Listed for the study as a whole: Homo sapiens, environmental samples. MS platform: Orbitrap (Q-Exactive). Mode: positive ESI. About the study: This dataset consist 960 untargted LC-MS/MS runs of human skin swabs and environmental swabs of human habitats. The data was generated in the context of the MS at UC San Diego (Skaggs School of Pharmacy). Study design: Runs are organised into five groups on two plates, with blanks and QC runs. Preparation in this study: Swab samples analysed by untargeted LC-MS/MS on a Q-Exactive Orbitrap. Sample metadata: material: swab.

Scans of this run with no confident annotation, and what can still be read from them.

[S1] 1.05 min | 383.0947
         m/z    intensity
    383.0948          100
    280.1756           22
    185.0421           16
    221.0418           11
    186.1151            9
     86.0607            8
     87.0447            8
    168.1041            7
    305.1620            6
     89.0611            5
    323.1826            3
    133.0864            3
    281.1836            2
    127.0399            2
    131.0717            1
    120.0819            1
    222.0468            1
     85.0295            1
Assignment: Ion C15H20NaO10+, likely [M+Na]+ of C15H20O10; structure open.

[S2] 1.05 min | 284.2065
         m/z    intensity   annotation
    239.1487          100 C10H23O6+ loss of C2H7N
     89.0602           59    C4H9O2+
    133.0860           54
    240.1521           15
    177.1120           10
    151.0964            5   C6H15O4+
    134.0893            4
    195.1228            4
     90.0636            4
    284.2069            2 C12H30NO6+ (precursor)
Assignment: Tentatively 3,6,9,12,15-Pentaoxaheptadecan-1-ol, CCOCCOCCOCCOCCOCCO (C12H26O6, [M+NH4]+). Likely class: Organooxygen compounds.
Possible structures for C12H26O6 [M+NH4]+ (probability): 3,6,9,12,15-Pentaoxaheptadecan-1-ol, CCOCCOCCOCCOCCOCCO, p=0.55 | something else, p=0.45

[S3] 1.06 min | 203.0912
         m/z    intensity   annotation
    111.0444          100 C6H7O2+ loss of C3H8O3
    188.0706           87
    101.0601           73    C5H9O2+
    129.0548           67 C6H9O3+ loss of C3H6O2
    203.0912           56 C9H15O5+ (precursor)
    146.0600           55
     83.0497           28     C5H7O+
    147.0652           22
    144.0809            9
     95.0860            8     C7H11+
    112.0477            7
    123.0806            7 C8H11O+ loss of CH4O4
    185.1282            6
    139.0755            6 C8H11O2+ loss of CH2O2 + H2O
    159.0905            6
    157.0861            5 C8H13O3+ loss of CH2O2
    118.0653            5
    158.0808            5
Assignment: Best ion formula, uncertain: C9H15O5+.

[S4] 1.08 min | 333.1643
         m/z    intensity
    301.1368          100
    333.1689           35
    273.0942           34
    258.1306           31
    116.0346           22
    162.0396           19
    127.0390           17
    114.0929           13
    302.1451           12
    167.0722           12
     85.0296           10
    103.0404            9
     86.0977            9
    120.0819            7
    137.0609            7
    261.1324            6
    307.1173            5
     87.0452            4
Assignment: Small ions: 127.0390 C6H7O3+, 116.0346 C4H6NO3+. No confident formula. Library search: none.

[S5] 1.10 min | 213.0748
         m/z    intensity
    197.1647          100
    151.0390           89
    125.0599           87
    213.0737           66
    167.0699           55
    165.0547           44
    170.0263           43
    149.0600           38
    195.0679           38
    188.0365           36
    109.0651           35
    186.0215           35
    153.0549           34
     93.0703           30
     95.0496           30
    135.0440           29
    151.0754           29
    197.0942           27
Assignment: Precursor loses CH2O2 to 167.0699, C2H4O2 to 153.0549, CH2O2 + H2O to 149.0600. Small ions: 153.0549 C8H9O3+, 125.0599 C7H9O2+, 109.0651 C7H9O+, 95.0496 C6H7O+, 93.0703 C7H9+. No confident formula. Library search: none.

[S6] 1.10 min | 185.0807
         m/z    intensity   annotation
    125.0599          100 C7H9O2+ loss of C2H4O2
    126.0915           69
    121.0651           60 C8H9O+ loss of CH2O2 + H2O
    139.0754           58 C8H11O2+ loss of CH2O2
     97.0653           54 C6H9O+ loss of C3H4O3
    109.0652           48 C7H9O+ loss of C2H4O3
    151.0754           45
    123.0806           44 C8H11O+ loss of CH2O3
    153.0547           40 C8H9O3+ loss of CH4O
    111.0807           39 C7H11O+ loss of C2H2O3
    141.0546           38 C7H9O3+ loss of C2H4O
    167.0701           38 C9H11O3+ loss of H2O
     95.0861           38 C7H11+ loss of C2H2O4
    143.1177           37
     81.0705           37      C6H9+
    185.0830           36 C9H13O4+ (precursor)
     96.0813           34
     93.0704           31 C7H9+ loss of C2H4O4
Assignment: Ion C9H13O4+, likely [M+H]+ of C9H12O4; structure open.
Possible structures for C9H12O4 [M+H]+ (probability): Vanylglycol, COc1cc(C(O)CO)ccc1O, p=0.16 | [5-(methoxymethyl)furan-2-yl]methyl acetate, COCc1ccc(COC(C)=O)o1, p=0.05 | 3-[5-(methoxymethyl)furan-2-yl]propanoic acid, COCc1ccc(CCC(=O)O)o1, p=0.03 | something else, p=0.76

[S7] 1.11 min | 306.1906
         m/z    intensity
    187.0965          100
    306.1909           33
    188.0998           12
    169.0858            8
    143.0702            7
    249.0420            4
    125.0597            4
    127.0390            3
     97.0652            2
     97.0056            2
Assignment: Ranked ion formulas (unconfirmed): C14H28NO6+ (68% of fragment height). If C14H28NO6+: fragments: 187.0965 C9H15O4+, 143.0702 C7H11O3+. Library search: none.

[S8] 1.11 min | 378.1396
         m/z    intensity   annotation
    199.0600          100   C9H11O5+
    155.0701           66   C8H11O3+
    140.0468           53   C7H8O3+•
    319.1145           24
    123.0442           16    C7H7O2+
    200.0634           14
    333.1583            9
    181.0517            9
     85.0298            8
    317.1250            8 C14H21O8+ loss of CH3NO2
     95.0504            7
    283.1789            7
    356.0735            7
    251.0837            7
    136.0744            5
    127.0399            5    C6H7O3+
    180.0890            4
    269.0927            4
Assignment: [M+NH4]+ of C15H20O10; probably Glucosyringic acid, COc1cc(C(=O)O)cc(OC)c1OC1OC(CO)C(O)C(O)C1O or a near isomer. This scan alone may not settle the call.
Possible structures for C15H20O10 [M+NH4]+ (probability): Glucosyringic acid, COc1cc(C(=O)O)cc(OC)c1OC1OC(CO)C(O)C(O)C1O, p=0.32 | Benzoic acid + 1O, 2MeO, O-Hex, COc1cc(C(=O)OC2OC(CO)C(O)C(O)C2O)cc(OC)c1O, p=0.16 | something else, p=0.52

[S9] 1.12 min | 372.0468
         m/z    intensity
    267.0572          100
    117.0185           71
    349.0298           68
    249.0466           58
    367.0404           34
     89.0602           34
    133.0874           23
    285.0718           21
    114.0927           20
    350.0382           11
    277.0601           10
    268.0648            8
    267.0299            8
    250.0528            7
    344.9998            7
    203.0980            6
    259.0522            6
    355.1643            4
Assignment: Small ions: 117.0185 C4H5O4+, 89.0602 C4H9O2+. Often a marker: 89.0602 (polyethylene glycol unit); isomers are possible. No confident formula. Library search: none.

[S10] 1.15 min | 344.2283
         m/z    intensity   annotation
    102.0918          100
     87.0446           83    C4H7O2+
    175.0968           39   C8H15O4+
    123.1170           22     C9H15+
    113.0711           16
    263.1482           15
    114.1041           15
    181.0518           11
     86.0977           10
     89.0612           10
    212.1421            9
    182.0552            9
    329.1752            9
    158.0942            5
     81.0707            5      C6H9+
    143.1193            5
    131.0714            5   C6H11O3+
     84.0819            5
Assignment: Best ion formula, uncertain: C14H34NO8+. This scan alone may not settle the call.

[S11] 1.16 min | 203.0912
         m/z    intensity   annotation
    188.0705          100
    111.0444           73 C6H7O2+ loss of C3H8O3
    146.0600           58
    101.0601           53    C5H9O2+
    129.0547           50 C6H9O3+ loss of C3H6O2
    203.0911           46 C9H15O5+ (precursor)
     83.0497           21     C5H7O+
    147.0651           17
    144.0808            9
     95.0860            8     C7H11+
    185.1285            7
    123.0805            7 C8H11O+ loss of CH4O4
    159.0913            6
    159.1019            6 C8H15O3+ loss of CO2
    118.0654            5
    112.0476            5
    157.0858            5 C8H13O3+ loss of CH2O2
    139.0754            5 C8H11O2+ loss of CH2O2 + H2O
Assignment: Best ion formula, uncertain: C9H15O5+.

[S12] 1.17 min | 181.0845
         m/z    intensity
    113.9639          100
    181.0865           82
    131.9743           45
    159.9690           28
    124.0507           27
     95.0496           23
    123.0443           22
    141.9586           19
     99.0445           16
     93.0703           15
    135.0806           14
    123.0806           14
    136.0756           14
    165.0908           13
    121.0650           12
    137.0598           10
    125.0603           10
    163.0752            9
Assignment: Precursor loses CH2O2 to 135.0806. Small ions: 135.0806 C9H11O+, 125.0603 C7H9O2+, 124.0507 C5H6N3O+, 123.0806 C8H11O+, 123.0443 C7H7O2+, 121.0650 C8H9O+, 99.0445 C5H7O2+, 95.0496 C6H7O+, 93.0703 C7H9+. No confident formula. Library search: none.

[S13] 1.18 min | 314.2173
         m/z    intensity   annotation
     87.0446          100    C4H7O2+
    216.1230           38 C10H18NO4+ loss of C3H14O3
    219.1226           25 C10H19O5+ loss of C3H13NO2
    149.0598           23    C9H9O2+
    131.0704           17   C6H11O3+
    237.1332           14 C10H21O6+ loss of C3H11NO
    175.0966           11
    176.0922            9
    159.0654            6   C7H11O4+
     89.0610            4
    114.0928            4
    105.0349            4
    220.1296            4
    263.1515            3
    123.1184            3
     81.0711            3
     85.0660            3
     88.0487            3
Assignment: Best ion formula, uncertain: C13H32NO7+. This ion alone may not settle the call.

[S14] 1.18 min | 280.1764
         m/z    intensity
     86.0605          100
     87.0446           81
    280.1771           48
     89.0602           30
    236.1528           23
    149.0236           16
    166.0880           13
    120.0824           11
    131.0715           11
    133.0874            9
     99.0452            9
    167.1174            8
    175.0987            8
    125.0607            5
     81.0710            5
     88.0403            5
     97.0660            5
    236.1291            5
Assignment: Small ions: 89.0602 C4H9O2+, 87.0446 C4H7O2+, 86.0605 C4H8NO+. Often a marker: 89.0602 (polyethylene glycol unit); isomers are possible. Ranked ion formulas (unconfirmed): C12H26NO6+ (42% of fragment height). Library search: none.

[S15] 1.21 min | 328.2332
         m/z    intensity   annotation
     89.0602          100    C4H9O2+
    283.1750           91 C12H27O7+ loss of C2H7N
    133.0860           83
     87.0447           27    C4H7O2+
    177.1122           26
    105.0670           25
     86.0976           19
    197.1311           18
    103.0405           17
    284.1827           17
    106.0511           16
    156.0779            9
     99.0451            7    C5H7O2+
     84.0454            7
     88.0403            6
    313.1907            6
     95.0502            6     C6H7O+
    163.0768            6
Assignment: Ion C14H34NO7+, likely [M+NH4]+ of C14H30O7; structure open. Likely class: Organooxygen compounds. This scan alone may not settle the call.
Possible structures for C14H30O7 [M+NH4]+ (probability): CCOCCOCCOCCOCCOCCOCCO, p=0.31 | CCC(O)COCCOCCOCCOCCOCCO, p=0.03 | something else, p=0.66
